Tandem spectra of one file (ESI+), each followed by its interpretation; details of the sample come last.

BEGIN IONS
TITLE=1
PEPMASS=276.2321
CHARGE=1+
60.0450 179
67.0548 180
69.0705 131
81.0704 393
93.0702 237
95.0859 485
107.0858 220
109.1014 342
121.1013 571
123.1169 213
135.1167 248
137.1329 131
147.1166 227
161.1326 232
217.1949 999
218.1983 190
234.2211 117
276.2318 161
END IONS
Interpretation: Ion formula probably C18H30NO+. Estimated probability 0.82. Retention 7.6 min.
Peak formulas, by exact mass: 276.2318: C18H30NO+ (precursor); 234.2211: C16H28N+ loss of C2H2O; 217.1949: C16H25+ loss of C2H5NO; 161.1326: C12H17+; 147.1166: C11H15+; 137.1329: C10H17+; 135.1167: C10H15+; 123.1169: C9H15+; 109.1014: C8H13+; 107.0858: C8H11+; 95.0859: C7H11+; 93.0702: C7H9+; 81.0704: C6H9+; 69.0705: C5H9+; 67.0548: C5H7+; 60.0450: C2H6NO+

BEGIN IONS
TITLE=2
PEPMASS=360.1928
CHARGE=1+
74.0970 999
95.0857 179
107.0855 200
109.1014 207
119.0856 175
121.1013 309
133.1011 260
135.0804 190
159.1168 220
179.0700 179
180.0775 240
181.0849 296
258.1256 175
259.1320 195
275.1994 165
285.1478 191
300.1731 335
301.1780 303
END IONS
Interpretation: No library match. No formula scored well. Losses from the precursor: C2H4O2 to 300.1731. Fragments with one fitting formula: 159.1168 C12H15+, 135.0804 C9H11O+, 119.0856 C9H11+, 109.1014 C8H13+, 107.0855 C8H11+, 95.0857 C7H11+. Retention 7.6 min.

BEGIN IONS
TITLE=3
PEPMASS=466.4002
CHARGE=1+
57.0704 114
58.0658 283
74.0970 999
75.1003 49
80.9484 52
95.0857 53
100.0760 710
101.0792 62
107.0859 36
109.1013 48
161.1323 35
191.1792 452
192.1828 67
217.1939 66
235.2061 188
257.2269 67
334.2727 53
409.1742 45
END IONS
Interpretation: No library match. No formula scored well. Fragments with one fitting formula: 100.0760 C5H10NO+, 95.0857 C7H11+. Retention 7.6 min.

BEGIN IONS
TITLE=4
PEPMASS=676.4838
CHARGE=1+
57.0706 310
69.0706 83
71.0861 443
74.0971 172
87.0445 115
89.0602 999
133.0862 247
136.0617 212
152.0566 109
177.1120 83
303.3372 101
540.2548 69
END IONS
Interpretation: [M+NH4]+ of C32H66O13; best candidate, uncertain: CCCCCCCCOCCOCCOCCOCCOCCOCCOCCOCCOCCOCCOCCOCCO. Estimated probability 0.60. Retention 7.5 min.
Peak formulas, by exact mass: 177.1120: C8H17O4+; 89.0602: C4H9O2+; 87.0445: C4H7O2+; 71.0861: C5H11+; 69.0706: C5H9+; 57.0706: C4H9+
Candidates for C32H66O13 [M+NH4]+, with the chance of each: CCCCCCCCOCCOCCOCCOCCOCCOCCOCCOCCOCCOCCOCCOCCO 0.60; not listed 0.40

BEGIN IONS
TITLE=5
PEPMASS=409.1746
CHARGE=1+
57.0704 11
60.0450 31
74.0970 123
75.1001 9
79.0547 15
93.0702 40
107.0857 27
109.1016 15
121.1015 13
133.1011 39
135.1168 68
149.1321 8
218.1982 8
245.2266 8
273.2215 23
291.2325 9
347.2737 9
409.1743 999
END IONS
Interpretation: Ion formula probably C21H26N2NaO5+. Another ion of the same compound would help confirm this. Estimated probability 0.67. Retention 7.6 min.
Peak formulas, by exact mass: 409.1743: C21H26N2NaO5+ (precursor); 149.1321: C11H17+; 135.1168: C10H15+; 109.1016: C8H13+; 107.0857: C8H11+; 93.0702: C7H9+; 79.0547: C6H7+; 74.0970: C4H12N+; 60.0450: C2H6NO+; 57.0704: C4H9+

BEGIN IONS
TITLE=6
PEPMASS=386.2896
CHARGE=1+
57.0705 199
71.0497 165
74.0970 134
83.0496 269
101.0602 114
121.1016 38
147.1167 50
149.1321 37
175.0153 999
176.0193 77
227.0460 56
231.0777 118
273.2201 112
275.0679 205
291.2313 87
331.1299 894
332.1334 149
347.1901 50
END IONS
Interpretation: Likely formula C21H36O5 ([M+NH4]+, ion C21H40NO5+). Much of the strong signal is not assigned to this ion. Retention 7.7 min.

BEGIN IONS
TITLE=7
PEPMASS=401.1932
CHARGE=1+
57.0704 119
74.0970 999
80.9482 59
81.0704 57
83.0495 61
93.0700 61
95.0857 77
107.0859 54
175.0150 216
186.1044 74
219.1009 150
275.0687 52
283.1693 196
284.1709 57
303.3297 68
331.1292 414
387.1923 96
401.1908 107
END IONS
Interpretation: Ion formula probably C21H30NaO6+. Another ion of the same compound would help confirm this. Retention 7.6 min.

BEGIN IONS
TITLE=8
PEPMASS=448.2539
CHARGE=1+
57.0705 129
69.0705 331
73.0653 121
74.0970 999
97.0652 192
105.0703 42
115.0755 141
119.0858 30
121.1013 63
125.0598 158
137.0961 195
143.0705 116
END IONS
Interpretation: Ion formula probably C21H38NO9+. Estimated probability 0.78. Retention 7.5 min.
Peak formulas, by exact mass: 143.0705: C7H11O3+; 137.0961: C9H13O+; 125.0598: C7H9O2+; 115.0755: C6H11O2+; 105.0703: C8H9+; 97.0652: C6H9O+; 73.0653: C4H9O+; 69.0705: C5H9+; 57.0705: C4H9+

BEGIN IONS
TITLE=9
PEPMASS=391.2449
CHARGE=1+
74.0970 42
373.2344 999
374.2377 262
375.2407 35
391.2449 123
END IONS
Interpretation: [M+Na]+ of C21H36O5; best candidate, uncertain: Carboprost, CCCCCC(C)(O)C=CC1C(O)CC(O)C1CC=CCCCC(=O)O. Estimated probability 0.64. Retention 7.7 min.
Peak formulas, by exact mass: 391.2449: C21H36NaO5+ (precursor); 373.2344: C21H34NaO4+ loss of H2O
Candidates for C21H36O5 [M+Na]+, with the chance of each: Carboprost, CCCCCC(C)(O)C=CC1C(O)CC(O)C1CC=CCCCC(=O)O 0.64; CCCCCC(O)C=CC1C(O)CC(=O)C1CCC(C)CCCC(=O)O 0.06; CCCCCC(O)C=CC1C(O)CC(=O)C1CCCCCCC(=O)OC 0.03; not listed 0.27

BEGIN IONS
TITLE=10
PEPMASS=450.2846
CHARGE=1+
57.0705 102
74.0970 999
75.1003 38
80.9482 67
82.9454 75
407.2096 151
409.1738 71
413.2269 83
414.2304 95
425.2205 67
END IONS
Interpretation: Ion formula probably C25H40NO6+. Estimated probability 0.81. Retention 7.7 min.
Peak formulas, by exact mass: 57.0705: C4H9+

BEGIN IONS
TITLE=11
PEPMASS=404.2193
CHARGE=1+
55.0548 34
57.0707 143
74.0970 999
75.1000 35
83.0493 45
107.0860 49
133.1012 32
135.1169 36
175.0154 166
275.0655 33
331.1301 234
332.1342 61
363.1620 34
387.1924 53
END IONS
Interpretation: Ion formula probably C21H35KNO4+. Another ion of the same compound would help confirm this. Estimated probability 0.69. Retention 7.6 min.
Peak formulas, by exact mass: 331.1301: C17H24KO4+ loss of C4H11N; 175.0154: C8H8KO2+; 107.0860: C8H11+; 83.0493: C5H7O+; 74.0970: C4H12N+; 57.0707: C4H9+

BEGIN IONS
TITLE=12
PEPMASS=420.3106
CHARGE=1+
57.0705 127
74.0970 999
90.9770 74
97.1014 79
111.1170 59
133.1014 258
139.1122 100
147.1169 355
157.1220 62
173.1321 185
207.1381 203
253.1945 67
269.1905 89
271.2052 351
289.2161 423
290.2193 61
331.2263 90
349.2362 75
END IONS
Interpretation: Ion formula probably C25H42NO4+. Estimated probability 0.81. Retention 7.5 min.
Peak formulas, by exact mass: 331.2263: C21H31O3+ loss of C4H11NO; 289.2161: C19H29O2+; 271.2052: C19H27O+; 207.1381: C13H19O2+; 173.1321: C13H17+; 157.1220: C9H17O2+; 147.1169: C11H15+; 139.1122: C9H15O+; 111.1170: C8H15+; 97.1014: C7H13+; 57.0705: C4H9+

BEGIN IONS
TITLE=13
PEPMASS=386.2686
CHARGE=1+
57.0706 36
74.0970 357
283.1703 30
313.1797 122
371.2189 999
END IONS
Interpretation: Ion formula probably C24H36NO3+. A better scan would help confirm this. Much of the strong signal is not assigned to this ion. Retention 7.5 min.

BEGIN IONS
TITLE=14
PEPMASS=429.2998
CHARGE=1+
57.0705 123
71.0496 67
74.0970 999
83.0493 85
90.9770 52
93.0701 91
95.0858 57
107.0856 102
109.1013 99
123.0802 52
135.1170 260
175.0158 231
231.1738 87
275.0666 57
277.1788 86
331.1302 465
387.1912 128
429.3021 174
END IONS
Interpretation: Ion formula C27H41O4+; adduct and structure open. A better scan would help confirm this. Much of the strong signal is not assigned to this ion. Retention 7.6 min.

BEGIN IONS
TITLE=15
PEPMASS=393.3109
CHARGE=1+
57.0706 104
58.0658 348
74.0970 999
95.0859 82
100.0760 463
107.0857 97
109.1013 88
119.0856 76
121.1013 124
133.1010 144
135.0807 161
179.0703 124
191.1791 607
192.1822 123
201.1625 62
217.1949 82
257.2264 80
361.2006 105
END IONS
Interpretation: Ion formula probably C23H41N2O3+. Estimated probability 0.77. Retention 7.6 min.
Peak formulas, by exact mass: 257.2264: C19H29+; 217.1949: C16H25+; 191.1791: C14H23+; 179.0703: C10H11O3+; 135.0807: C9H11O+; 119.0856: C9H11+; 109.1013: C8H13+; 107.0857: C8H11+; 100.0760: C5H10NO+; 95.0859: C7H11+; 74.0970: C4H12N+; 58.0658: C3H8N+; 57.0706: C4H9+

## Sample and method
Source given for the study: environmental samples
MS platform: Q Exactive HF
Preparation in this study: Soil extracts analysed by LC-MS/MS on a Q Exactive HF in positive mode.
Setting: forest
Method: positive mode LC-MS/MS, Q Exactive HF
Material: forest soil
Study: Tuebingen Forest Soil Meta-Metabolome
MassIVE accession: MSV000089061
